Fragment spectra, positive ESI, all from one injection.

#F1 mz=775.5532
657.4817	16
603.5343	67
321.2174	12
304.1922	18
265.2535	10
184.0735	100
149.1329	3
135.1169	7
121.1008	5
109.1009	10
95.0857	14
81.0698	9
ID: By mass alone: 135.1169 C10H15+, 121.1008 C9H13+, 109.1009 C8H13+, 95.0857 C7H11+, 81.0698 C6H9+. No formula scored well. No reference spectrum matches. It comes off at 19.2 min.

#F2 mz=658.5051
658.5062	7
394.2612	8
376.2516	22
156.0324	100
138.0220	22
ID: Formula candidates: C37H72NO6S+ (score 0.72, explains 100%). If C37H72NO6S+: peaks explained: 394.2612 C19H40NO5S+, 376.2516 C19H38NO4S+, 156.0324 C3H10NO4S+. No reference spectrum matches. It comes off at 19.5 min.

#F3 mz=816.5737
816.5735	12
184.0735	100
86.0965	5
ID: Likely the lipid PC 36:3;O2 (C44H82NO10P, [M+H]+). It comes off at 16.2 min.
Fragment ions: 86.0965 C5H12N+; 184.0735 C5H15NO4P+; 816.5735 C44H83NO10P+ precursor

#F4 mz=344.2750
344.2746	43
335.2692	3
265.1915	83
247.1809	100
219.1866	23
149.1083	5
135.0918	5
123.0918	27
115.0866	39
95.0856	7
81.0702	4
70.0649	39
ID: By mass alone: 123.0918 C7H11N2+, 115.0866 C5H11N2O+, 95.0856 C7H11+, 70.0649 C4H8N+. Often a marker: 70.0649 (proline immonium); isomers are possible. No formula scored well. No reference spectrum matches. It comes off at 21.3 min.

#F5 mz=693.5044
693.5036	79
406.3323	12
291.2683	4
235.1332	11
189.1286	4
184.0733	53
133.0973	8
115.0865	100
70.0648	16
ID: By mass alone: 133.0973 C5H13N2O2+, 115.0865 C5H11N2O+, 70.0648 C4H8N+. Often a marker: 70.0648 (proline immonium); isomers are possible. No formula scored well. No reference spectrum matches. It comes off at 14.9 min.

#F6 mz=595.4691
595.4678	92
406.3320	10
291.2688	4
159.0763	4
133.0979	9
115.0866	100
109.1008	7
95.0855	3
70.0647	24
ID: Ion C34H63N2O6+, likely [M+H]+ of C34H62N2O6; structure open. It comes off at 19.7 min.
Fragment ions: 70.0647 C4H8N+; 109.1008 C8H13+; 115.0866 C5H11N2O+; 133.0979 C5H13N2O2+; 291.2688 C20H35O+; 406.3320 C25H44NO3+; 595.4678 C34H63N2O6+ precursor

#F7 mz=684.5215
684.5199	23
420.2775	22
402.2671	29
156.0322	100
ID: Ion C39H74NO6S+, likely [M+H]+ of C39H73NO6S; structure open. It comes off at 20.0 min.
Ranked candidates for C39H73NO6S [M+H]+: 0.08 CCCCCCCCC=CCCCCCCCC(=O)NC(COC(=O)CCCCCCCC=CCCCCCCCC)CS(=O)(=O)O (in silico); 0.03 CCCCCCCCC=CCCCCCCCC(=O)N(CC(O)CS(=O)(=O)O)C(=O)CCCCCCCC=CCCCCCCCC (in silico); 0.89 not listed
Fragment ions: 156.0322 C3H10NO4S+; 402.2671 C21H40NO4S+; 420.2775 C21H42NO5S+; 684.5199 C39H74NO6S+ precursor

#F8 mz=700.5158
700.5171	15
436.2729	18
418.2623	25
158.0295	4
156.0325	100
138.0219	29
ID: Tentative composition C39H74NO7S+. It comes off at 18.0 min.
Fragment ions: 138.0219 C3H8NO3S+; 156.0325 C3H10NO4S+; 418.2623 C21H40NO5S+; 436.2729 C21H42NO6S+; 700.5171 C39H74NO7S+ precursor

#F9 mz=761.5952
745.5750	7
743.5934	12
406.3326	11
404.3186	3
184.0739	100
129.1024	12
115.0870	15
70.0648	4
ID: By mass alone: 129.1024 C6H13N2O+, 115.0870 C5H11N2O+. No formula scored well. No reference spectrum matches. It comes off at 21.3 min.

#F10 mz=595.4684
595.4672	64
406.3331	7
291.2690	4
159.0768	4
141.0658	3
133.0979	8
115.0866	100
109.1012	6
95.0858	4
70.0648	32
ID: Ion C34H63N2O6+, likely [M+H]+ of C34H62N2O6; structure open. It comes off at 15.4 min.
Fragment ions: 70.0648 C4H8N+; 109.1012 C8H13+; 115.0866 C5H11N2O+; 133.0979 C5H13N2O2+; 406.3331 C25H44NO3+; 595.4672 C34H63N2O6+ precursor

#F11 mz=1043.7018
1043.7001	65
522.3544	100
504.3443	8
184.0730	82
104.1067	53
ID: Ion formula C52H105N2O14P2+; adduct and structure open. Class: Glycerophospholipids. It comes off at 13.0 min.
Fragment ions: 104.1067 C5H14NO+; 184.0730 C5H15NO4P+; 1043.7001 C52H105N2O14P2+ precursor

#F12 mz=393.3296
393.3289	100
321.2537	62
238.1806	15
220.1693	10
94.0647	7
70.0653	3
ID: By mass alone: 94.0647 C6H8N+, 70.0653 C4H8N+. No formula scored well. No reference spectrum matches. It comes off at 22.6 min.

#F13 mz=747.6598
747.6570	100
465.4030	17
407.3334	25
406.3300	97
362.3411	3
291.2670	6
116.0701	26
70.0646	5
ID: By mass alone: 116.0701 C5H10NO2+, 70.0646 C4H8N+. Formula candidates: C46H87N2O5+ (score 0.39, explains 86%). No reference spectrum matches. It comes off at 23.5 min.

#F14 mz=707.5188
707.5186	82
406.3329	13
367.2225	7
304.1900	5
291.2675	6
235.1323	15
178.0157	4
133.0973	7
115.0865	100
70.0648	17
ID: Tentative composition C40H71N2O8+. It comes off at 20.0 min.
Fragment ions: 70.0648 C4H8N+; 115.0865 C5H11N2O+; 133.0973 C5H13N2O2+; 235.1323 C14H19O3+; 291.2675 C20H35O+; 304.1900 C18H26NO3+; 367.2225 C19H31N2O5+; 406.3329 C25H44NO3+; 707.5186 C40H71N2O8+ precursor

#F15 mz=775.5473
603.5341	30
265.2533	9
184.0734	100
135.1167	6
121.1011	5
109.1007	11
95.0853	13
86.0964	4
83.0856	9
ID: By mass alone: 135.1167 C10H15+, 109.1007 C8H13+, 95.0853 C7H11+, 83.0856 C6H11+. No formula scored well. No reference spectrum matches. It comes off at 22.8 min.

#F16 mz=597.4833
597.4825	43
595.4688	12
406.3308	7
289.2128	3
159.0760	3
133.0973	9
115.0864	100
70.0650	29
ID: Tentative composition C34H65N2O6+. Class: Carboxylic acids and derivatives. It comes off at 19.4 min.
Fragment ions: 70.0650 C4H8N+; 115.0864 C5H11N2O+; 133.0973 C5H13N2O2+; 406.3308 C25H44NO3+; 597.4825 C34H65N2O6+ precursor

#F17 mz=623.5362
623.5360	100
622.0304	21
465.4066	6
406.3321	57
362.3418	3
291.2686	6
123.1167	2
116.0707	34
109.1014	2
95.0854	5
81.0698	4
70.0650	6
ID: Ion C37H71N2O5+, likely [M+H]+ of C37H70N2O5; structure open. Class: Carboxylic acids and derivatives. A better scan would help confirm this. It comes off at 20.8 min.
Ranked candidates for C37H70N2O5 [M+H]+: 0.29 CCCCCCC=CCCCCCCCC(=O)OC(CCCCCCCC)CCCCCCC(=O)NC(CCCN)C(=O)O; 0.06 CCCCCCC=CCCCCCCCC(=O)OC(CCCCCCC)CCCCCCCC(=O)NC(CCCN)C(=O)O (in silico); 0.04 CCCCCCCCC=CCCCC(CCCCCCCC(=O)NC(CCCN)C(=O)O)OC(=O)CCCCCCCCC; 0.03 CCCCCC=CCCCCCCCC(=O)OC(CCCCCCCC)CCCCCCCC(=O)NC(CCCN)C(=O)O; 0.58 not listed
Fragment ions: 70.0650 C4H8N+; 81.0698 C6H9+; 95.0854 C7H11+; 109.1014 C8H13+; 116.0707 C5H10NO2+; 291.2686 C20H35O+; 362.3418 C24H44NO+; 406.3321 C25H44NO3+; 465.4066 C28H53N2O3+; 623.5360 C37H71N2O5+ precursor

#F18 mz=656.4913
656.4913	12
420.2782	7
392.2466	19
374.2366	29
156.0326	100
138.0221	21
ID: Tentative composition C37H70NO6S+. It comes off at 17.4 min.
Fragment ions: 138.0221 C3H8NO3S+; 156.0326 C3H10NO4S+; 374.2366 C19H36NO4S+; 392.2466 C19H38NO5S+; 420.2782 C21H42NO5S+; 656.4913 C37H70NO6S+ precursor

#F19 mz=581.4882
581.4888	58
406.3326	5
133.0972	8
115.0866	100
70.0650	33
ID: Tentatively CCCCCCC=CCCCCCCCC(=O)OC(CCCCCC)CCCCCC(=O)NC(CCCN)C(=O)O or a related isomer (C34H64N2O5, [M+H]+). Class: Carboxylic acids and derivatives. It comes off at 21.5 min.
Ranked candidates for C34H64N2O5 [M+H]+: 0.07 CCCCCC=CCCCCCCCC(=O)OC(CCCCCC)CCCCCCC(=O)NC(CCCN)C(=O)O; 0.05 CCCCCCCCCC=CC(CCCCCCC(=O)NC(CCCN)C(=O)O)OC(=O)CCCCCCCCC; 0.03 CCCCCCC=CCCCCCCCC(=O)OC(CCCCCC)CCCCCC(=O)NC(CCCN)C(=O)O; 0.03 CCCCC=CCCCCCCCC(=O)OC(CCCCCCC)CCCCCCC(=O)NC(CCCN)C(=O)O; 0.82 not listed
Fragment ions: 70.0650 C4H8N+; 115.0866 C5H11N2O+; 133.0972 C5H13N2O2+; 406.3326 C25H44NO3+; 581.4888 C34H65N2O5+ precursor

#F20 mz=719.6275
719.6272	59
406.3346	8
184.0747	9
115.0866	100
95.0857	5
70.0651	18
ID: Ion C44H83N2O5+, likely [M+H]+ of C44H82N2O5; structure open. Class: Carboxylic acids and derivatives. It comes off at 14.0 min.
Ranked candidates for C44H82N2O5 [M+H]+: 0.22 CCCCCCCCC=CC(CCCCCCCCC(=O)NC(CCCN)C(=O)O)OC(=O)CCCCCCCC=CCCCCCCCCC; 0.03 CCCCCCCCC=CCCCCCCCC(CC(=O)NC(CCCN)C(=O)O)OC(=O)CCCCCCCC=CCCCCCCCCC (in silico); 0.75 not listed
Fragment ions: 70.0651 C4H8N+; 95.0857 C7H11+; 115.0866 C5H11N2O+; 184.0747 C12H10NO+; 719.6272 C44H83N2O5+ precursor

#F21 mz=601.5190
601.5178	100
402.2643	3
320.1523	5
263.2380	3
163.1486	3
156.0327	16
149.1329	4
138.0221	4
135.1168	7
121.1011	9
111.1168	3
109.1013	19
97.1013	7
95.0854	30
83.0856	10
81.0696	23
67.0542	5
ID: By mass alone: 163.1486 C12H19+, 149.1329 C11H17+, 135.1168 C10H15+, 121.1011 C9H13+, 111.1168 C8H15+, 109.1013 C8H13+, 97.1013 C7H13+, 95.0854 C7H11+, 83.0856 C6H11+, 81.0696 C6H9+, 67.0542 C5H7+. No formula scored well. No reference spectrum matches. It comes off at 17.2 min.

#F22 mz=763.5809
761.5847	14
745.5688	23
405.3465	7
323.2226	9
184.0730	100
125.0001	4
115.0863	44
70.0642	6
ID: Neutral losses: H2O to 745.5688. By mass alone: 115.0863 C5H11N2O+. No formula scored well. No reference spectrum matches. It comes off at 20.7 min.

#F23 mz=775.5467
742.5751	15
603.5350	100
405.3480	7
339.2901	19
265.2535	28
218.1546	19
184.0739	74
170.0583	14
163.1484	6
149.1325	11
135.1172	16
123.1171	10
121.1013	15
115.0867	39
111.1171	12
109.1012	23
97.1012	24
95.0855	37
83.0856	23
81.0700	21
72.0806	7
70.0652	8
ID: By mass alone: 163.1484 C12H19+, 149.1325 C11H17+, 135.1172 C10H15+, 123.1171 C9H15+, 121.1013 C9H13+, 115.0867 C5H11N2O+, 111.1171 C8H15+, 109.1012 C8H13+, 97.1012 C7H13+, 95.0855 C7H11+, 83.0856 C6H11+, 81.0700 C6H9+, 72.0806 C4H10N+, 70.0652 C4H8N+. No formula scored well. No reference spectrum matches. It comes off at 21.3 min.

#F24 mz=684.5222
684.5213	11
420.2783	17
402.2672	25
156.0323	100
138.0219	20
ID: Ion C39H74NO6S+, likely [M+H]+ of C39H73NO6S; structure open. It comes off at 18.6 min.
Ranked candidates for C39H73NO6S [M+H]+: 0.08 CCCCCCCCC=CCCCCCCCC(=O)NC(COC(=O)CCCCCCCC=CCCCCCCCC)CS(=O)(=O)O (in silico); 0.03 CCCCCCCCC=CCCCCCCCC(=O)N(CC(O)CS(=O)(=O)O)C(=O)CCCCCCCC=CCCCCCCCC (in silico); 0.89 not listed
Fragment ions: 138.0219 C3H8NO3S+; 156.0323 C3H10NO4S+; 402.2672 C21H40NO4S+; 420.2783 C21H42NO5S+; 684.5213 C39H74NO6S+ precursor

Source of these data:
Species: Escherichia
Mass spectrometer: impact II
Study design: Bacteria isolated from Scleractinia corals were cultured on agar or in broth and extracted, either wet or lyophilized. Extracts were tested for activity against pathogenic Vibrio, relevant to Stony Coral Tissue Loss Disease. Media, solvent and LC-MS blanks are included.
Sample: strain: Cnat-2-31; extract: Lyophilized; medium: agar
Data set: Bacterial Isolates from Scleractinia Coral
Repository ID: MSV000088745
